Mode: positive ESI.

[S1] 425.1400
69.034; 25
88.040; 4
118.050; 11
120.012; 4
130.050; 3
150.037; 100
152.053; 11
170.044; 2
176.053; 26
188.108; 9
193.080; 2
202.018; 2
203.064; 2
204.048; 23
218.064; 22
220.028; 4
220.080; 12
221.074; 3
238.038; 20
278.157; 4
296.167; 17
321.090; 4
Fragments with one fitting formula: 118.050 C4H8NO3+, 69.034 C4H5O+. Ranked ion formulas (unconfirmed): C19H25N2O7S+ 0.33. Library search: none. RT = 36.7 min

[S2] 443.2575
71.993; 5
75.085; 5
109.077; 5 [C6H9N2+]
135.056; 46 [C7H7N2O+]
163.050; 23 [C8H7N2O2+]
175.087; 35 [C10H11N2O+]
177.067; 19 [C9H9N2O2+]
195.077; 27 [C9H11N2O3+]
229.160; 7 [C16H21O+]
231.174; 10 [C16H23O+]
233.154; 6 [C15H21O2+]
296.142; 6 [C19H20O3+•]
308.067; 7
322.217; 6 [C22H28NO+]
347.211; 7 [C20H29NO4+•]
359.975; 6
365.222; 33 [C23H29N2O2+]
393.216; 6
397.249; 7 [C24H33N2O3+]
411.227; 49 [C24H31N2O4+]
425.249; 9
443.256; 100 [C25H35N2O5+ (precursor)]
C25H35N2O5+; most likely C25H34N2O5 as [M+H]+. No structure assigned. Estimated probability 0.83. RT = 38.0 min

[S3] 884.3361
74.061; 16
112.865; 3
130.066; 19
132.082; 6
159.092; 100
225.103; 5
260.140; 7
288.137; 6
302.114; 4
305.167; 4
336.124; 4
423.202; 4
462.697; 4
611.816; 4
Fragments with one fitting formula: 159.092 C10H11N2+, 132.082 C9H10N+, 130.066 C9H8N+. Often a marker: 159.092 (tryptophan immonium), 130.066 (indole methylene); isomers are possible. No formula scored well. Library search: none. RT = 37.1 min

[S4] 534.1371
53.002; 4
83.071; 4
83.871; 5
152.032; 5
184.004; 18
186.020; 18
283.088; 14
287.271; 4
341.725; 4
371.104; 100 [C17H20N2NaO4S+]
373.117; 9
405.094; 33
416.721; 4
446.120; 8
505.930; 4
516.099; 5
534.132; 31 [C22H29N3NaO7S2+ (precursor)]
C22H29N3NaO7S2+; most likely C22H29N3O7S2 as [M+Na]+. No structure assigned. Class: Carboxylic acids and derivatives. Estimated probability 0.89. RT = 38.1 min

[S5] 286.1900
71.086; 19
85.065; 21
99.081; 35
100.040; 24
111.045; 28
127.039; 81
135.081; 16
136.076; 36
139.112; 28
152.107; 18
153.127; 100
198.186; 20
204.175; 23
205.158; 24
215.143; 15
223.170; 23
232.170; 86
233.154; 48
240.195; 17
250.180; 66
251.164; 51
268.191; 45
Fragments with one fitting formula: 99.081 C6H11O+, 85.065 C5H9O+, 71.086 C5H11+. No formula scored well. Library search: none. RT = 36.8 min

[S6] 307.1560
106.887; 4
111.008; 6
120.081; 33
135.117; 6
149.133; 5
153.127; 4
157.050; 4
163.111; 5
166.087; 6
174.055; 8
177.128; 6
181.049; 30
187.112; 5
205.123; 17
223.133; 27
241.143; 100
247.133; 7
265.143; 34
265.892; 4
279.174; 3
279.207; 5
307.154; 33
Mass differences fit C2H2O to 265.143. Fragments with one fitting formula: 149.133 C11H17+, 135.117 C10H15+, 120.081 C8H10N+, 111.008 C5H3O3+. Often a marker: 120.081 (phenylalanine immonium); isomers are possible. No formula scored well. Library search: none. RT = 38.1 min

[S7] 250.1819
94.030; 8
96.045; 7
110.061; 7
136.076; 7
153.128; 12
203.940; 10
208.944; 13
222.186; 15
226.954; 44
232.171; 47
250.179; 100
Mass differences fit H2O to 232.171, CO to 222.186. Fragments with one fitting formula: 110.061 C6H8NO+, 96.045 C5H6NO+, 94.030 C5H4NO+. No formula scored well. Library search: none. RT = 37.3 min

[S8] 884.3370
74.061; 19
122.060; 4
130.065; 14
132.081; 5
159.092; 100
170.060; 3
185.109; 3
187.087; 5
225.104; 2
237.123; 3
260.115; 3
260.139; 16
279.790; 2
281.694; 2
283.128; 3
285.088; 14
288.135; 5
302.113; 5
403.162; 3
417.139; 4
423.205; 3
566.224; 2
Fragments with one fitting formula: 159.092 C10H11N2+, 130.065 C9H8N+, 74.061 C3H8NO+. Often a marker: 159.092 (tryptophan immonium); isomers are possible. No formula scored well. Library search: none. RT = 37.6 min

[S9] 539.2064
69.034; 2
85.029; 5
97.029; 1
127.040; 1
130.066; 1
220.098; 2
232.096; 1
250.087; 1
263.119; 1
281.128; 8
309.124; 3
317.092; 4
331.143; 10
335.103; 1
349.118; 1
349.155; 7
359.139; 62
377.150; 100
Mass differences fit C6H10O5 to 377.150, C6H12O6 to 359.139. Fragments with one fitting formula: 85.029 C4H5O2+. No formula scored well. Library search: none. RT = 36.7 min

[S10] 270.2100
67.055; 10 [C5H7+]
81.071; 47 [C6H9+]
93.070; 8 [C7H9+]
95.086; 100 [C7H11+]
99.081; 11 [C6H11O+]
110.061; 29 [C6H8NO+]
111.045; 15 [C6H7O2+]
121.065; 18 [C8H9O+]
121.102; 15 [C9H13+]
133.101; 10 [C10H13+]
135.117; 9 [C10H15+]
137.133; 13 [C10H17+]
138.091; 44 [C8H12NO+]
139.075; 14 [C8H11O2+]
164.107; 12
175.148; 56 [C13H19+]
189.164; 10 [C14H21+]
199.148; 20 [C15H19+]
217.159; 38 [C15H21O+]
234.185; 91 [C15H24NO+]
235.169; 54 [C15H23O2+]
252.196; 37 [C15H26NO2+]
Tentative composition C15H28NO3+. Estimated probability 0.80. RT = 38.2 min

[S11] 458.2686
95.061; 11 [C5H7N2+]
114.886; 3
135.056; 3
175.087; 9 [C10H11N2O+]
177.066; 19 [C9H9N2O2+]
199.976; 2
219.078; 10 [C11H11N2O3+]
232.994; 3
253.939; 3
259.062; 2
391.201; 3
409.211; 5 [C24H29N2O4+]
418.333; 3
426.244; 3
441.239; 100 [C25H33N2O5+]
458.264; 6 [C25H36N3O5+ (precursor)]
Ion formula C25H36N3O5+; adduct and structure open. A better scan would help confirm this. Estimated probability 0.97. RT = 38.4 min

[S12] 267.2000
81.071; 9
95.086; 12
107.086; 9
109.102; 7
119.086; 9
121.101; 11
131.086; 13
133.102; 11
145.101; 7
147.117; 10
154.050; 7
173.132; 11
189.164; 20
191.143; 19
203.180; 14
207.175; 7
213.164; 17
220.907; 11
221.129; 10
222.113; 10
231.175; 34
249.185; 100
No formula scored well. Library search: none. RT = 37.5 min

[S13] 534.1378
100.032; 4
152.031; 10
184.004; 11
186.020; 8 [C5H9NNaO3S+]
286.930; 5 [C7H4NaO7S2+]
342.143; 5 [C16H21N3NaO4+]
371.103; 100
405.092; 23 [C17H22N2NaO4S2+]
438.202; 5 [C22H29N3NaO5+]
446.117; 25
532.528; 5
534.134; 30 [C22H29N3NaO7S2+ (precursor)]
C22H29N3NaO7S2+; most likely C22H29N3O7S2 as [M+Na]+. No structure assigned. Class: Carboxylic acids and derivatives. Estimated probability 0.89. RT = 38.4 min

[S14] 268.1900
81.071; 15 [C6H9+]
84.046; 16 [C4H6NO+]
110.061; 15 [C6H8NO+]
133.102; 17 [C10H13+]
136.076; 95 [C8H10NO+]
138.092; 19 [C8H12NO+]
149.133; 15 [C11H17+]
153.127; 29 [C10H17O+]
159.118; 16 [C12H15+]
161.096; 25
173.133; 16 [C13H17+]
179.107; 14 [C11H15O2+]
187.148; 24 [C14H19+]
205.160; 18 [C14H21O+]
215.143; 21 [C15H19O+]
222.186; 17 [C14H24NO+]
223.169; 24 [C14H23O2+]
232.170; 47 [C15H22NO+]
233.153; 58 [C15H21O2+]
250.180; 100 [C15H24NO2+]
251.164; 22 [C15H23O3+]
268.190; 46 [C15H26NO3+ (precursor)]
Tentative composition C15H26NO3+. Estimated probability 0.80. RT = 38.2 min

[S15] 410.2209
96.900; 3
110.043; 2
192.798; 2
192.816; 2
241.783; 3
264.195; 22
300.196; 13 [C19H26NO2+]
302.212; 15 [C19H28NO2+]
318.206; 78 [C19H28NO3+]
328.191; 23 [C20H26NO3+]
330.206; 3
346.201; 100 [C20H28NO4+]
356.186; 31 [C21H26NO4+]
364.154; 4
374.196; 38 [C21H28NO5+]
392.206; 13 [C21H30NO6+]
C21H32NO7+; most likely C21H31NO7 as [M+H]+. No structure assigned. Estimated probability 0.89. RT = 38.3 min

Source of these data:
Source: Streptomyces coelicolor
Mass spectrometer: Diones UltiMate 3000
Preparation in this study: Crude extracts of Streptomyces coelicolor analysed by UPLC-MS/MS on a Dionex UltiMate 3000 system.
Data set: Streptomyces data August 2019
Keywords: Streptomyces
Accession: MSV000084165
